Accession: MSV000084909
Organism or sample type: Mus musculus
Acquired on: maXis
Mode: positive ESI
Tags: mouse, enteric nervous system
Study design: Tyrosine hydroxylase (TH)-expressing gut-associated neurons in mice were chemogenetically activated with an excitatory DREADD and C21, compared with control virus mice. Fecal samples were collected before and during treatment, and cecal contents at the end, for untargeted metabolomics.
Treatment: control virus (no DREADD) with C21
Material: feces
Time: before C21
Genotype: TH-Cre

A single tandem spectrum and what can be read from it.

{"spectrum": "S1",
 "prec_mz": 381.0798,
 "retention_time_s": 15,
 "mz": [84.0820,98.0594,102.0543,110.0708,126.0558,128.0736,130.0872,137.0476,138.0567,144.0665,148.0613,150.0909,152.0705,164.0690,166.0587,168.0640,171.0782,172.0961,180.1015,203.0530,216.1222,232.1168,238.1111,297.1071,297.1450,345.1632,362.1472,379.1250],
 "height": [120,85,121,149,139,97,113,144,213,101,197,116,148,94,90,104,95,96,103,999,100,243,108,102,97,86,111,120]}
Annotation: Low-mass fragments fit 144.0665 C6H10NO3+, 138.0567 C7H8NO2+, 84.0820 C5H10N+.
